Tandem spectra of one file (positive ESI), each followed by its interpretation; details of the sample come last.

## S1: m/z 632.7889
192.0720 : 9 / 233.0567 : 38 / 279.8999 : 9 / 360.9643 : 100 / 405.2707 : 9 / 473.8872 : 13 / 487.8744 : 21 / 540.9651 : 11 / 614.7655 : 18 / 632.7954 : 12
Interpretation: Likely inorganic or metal-containing ion. RT = 44 s

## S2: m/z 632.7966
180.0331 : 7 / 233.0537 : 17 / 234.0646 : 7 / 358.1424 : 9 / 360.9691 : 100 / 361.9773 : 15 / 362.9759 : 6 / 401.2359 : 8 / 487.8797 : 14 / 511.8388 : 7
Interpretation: Likely inorganic or metal-containing ion. A better scan would help confirm this. RT = 54 s

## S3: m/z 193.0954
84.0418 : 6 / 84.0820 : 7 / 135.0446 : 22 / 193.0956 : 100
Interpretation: Best ion formula, uncertain: C8H14N2NaO2+. This ion alone may not settle the call. RT = 127 s

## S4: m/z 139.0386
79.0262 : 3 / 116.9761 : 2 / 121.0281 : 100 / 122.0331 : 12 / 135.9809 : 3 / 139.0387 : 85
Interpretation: [M+H]+ of C7H6O3; best candidate, uncertain: Salicylic acid, O=C(O)c1ccccc1O. RT = 192 s.
Chance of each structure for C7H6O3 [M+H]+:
Salicylic acid, O=C(O)c1ccccc1O (0.52)
4-Hydroxybenzoic acid, O=C(O)c1ccc(O)cc1 (0.09)
something else (0.39)
Peaks:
121.0281 C7H5O2+ (H2O lost)
139.0387 precursor

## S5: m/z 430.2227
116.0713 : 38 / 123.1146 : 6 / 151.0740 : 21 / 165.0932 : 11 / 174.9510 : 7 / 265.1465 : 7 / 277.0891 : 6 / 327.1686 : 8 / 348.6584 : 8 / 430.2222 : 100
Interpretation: Best ion formula, uncertain: C24H32NO6+. RT = 193 s

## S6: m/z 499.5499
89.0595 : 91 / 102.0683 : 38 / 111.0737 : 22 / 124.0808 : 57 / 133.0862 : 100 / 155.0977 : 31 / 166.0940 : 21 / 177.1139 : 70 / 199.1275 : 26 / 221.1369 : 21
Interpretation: Fragments with one fitting formula: 89.0595 C4H9O2+. RT = 249 s

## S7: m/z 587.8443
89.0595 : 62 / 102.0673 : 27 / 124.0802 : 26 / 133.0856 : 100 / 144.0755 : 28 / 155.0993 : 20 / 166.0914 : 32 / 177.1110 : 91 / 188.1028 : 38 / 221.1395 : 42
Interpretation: Fragments with one fitting formula: 89.0595 C4H9O2+. RT = 255 s

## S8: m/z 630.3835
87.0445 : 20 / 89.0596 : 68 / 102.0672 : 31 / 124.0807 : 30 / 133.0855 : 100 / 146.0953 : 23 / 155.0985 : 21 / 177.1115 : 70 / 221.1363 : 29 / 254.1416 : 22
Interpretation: Fragments with one fitting formula: 146.0953 C10H12N+, 89.0596 C4H9O2+, 87.0445 C4H7O2+. RT = 258 s

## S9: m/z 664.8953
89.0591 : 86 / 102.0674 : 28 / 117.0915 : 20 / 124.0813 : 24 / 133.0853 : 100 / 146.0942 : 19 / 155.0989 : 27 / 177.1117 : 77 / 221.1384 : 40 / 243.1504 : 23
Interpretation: Fragments with one fitting formula: 117.0915 C6H13O2+, 89.0591 C4H9O2+. RT = 260 s

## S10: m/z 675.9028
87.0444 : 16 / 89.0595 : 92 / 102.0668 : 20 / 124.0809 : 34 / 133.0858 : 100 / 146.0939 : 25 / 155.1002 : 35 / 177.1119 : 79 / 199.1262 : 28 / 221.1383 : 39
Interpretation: Fragments with one fitting formula: 89.0595 C4H9O2+, 87.0444 C4H7O2+. RT = 261 s

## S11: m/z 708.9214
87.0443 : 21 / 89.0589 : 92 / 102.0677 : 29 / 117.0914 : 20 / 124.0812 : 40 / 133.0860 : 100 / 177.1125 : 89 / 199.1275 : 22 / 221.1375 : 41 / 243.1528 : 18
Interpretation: Fragments with one fitting formula: 117.0914 C6H13O2+, 89.0589 C4H9O2+, 87.0443 C4H7O2+. RT = 263 s

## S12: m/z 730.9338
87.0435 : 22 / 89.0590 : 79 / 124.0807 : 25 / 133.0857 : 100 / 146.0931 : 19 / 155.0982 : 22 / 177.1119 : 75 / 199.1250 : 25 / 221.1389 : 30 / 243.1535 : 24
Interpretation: Fragments with one fitting formula: 89.0590 C4H9O2+, 87.0435 C4H7O2+. RT = 264 s

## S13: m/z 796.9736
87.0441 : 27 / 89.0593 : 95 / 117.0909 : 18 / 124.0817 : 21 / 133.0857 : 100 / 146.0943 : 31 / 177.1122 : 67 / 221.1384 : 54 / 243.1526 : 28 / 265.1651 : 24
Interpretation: Fragments with one fitting formula: 89.0593 C4H9O2+, 87.0441 C4H7O2+. RT = 267 s

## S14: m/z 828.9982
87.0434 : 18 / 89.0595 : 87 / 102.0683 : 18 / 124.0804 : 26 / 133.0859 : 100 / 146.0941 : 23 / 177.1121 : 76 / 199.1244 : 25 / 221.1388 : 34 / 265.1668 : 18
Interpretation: Fragments with one fitting formula: 89.0595 C4H9O2+, 87.0434 C4H7O2+. RT = 268 s

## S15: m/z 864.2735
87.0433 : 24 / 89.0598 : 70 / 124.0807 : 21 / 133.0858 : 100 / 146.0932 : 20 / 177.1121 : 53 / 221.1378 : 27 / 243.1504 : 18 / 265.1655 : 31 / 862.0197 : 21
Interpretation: Fragments with one fitting formula: 89.0598 C4H9O2+, 87.0433 C4H7O2+. RT = 270 s

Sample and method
Species: Homo sapiens
MS platform: maXis impact HD
Material: stool (fecal swab)
Method: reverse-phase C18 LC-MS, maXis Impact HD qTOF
Extract: 90% ethanol-water
Title: American Gut Phase 1 - Metabolomics
Keywords: human, stool, fecal, metabolome
MassIVE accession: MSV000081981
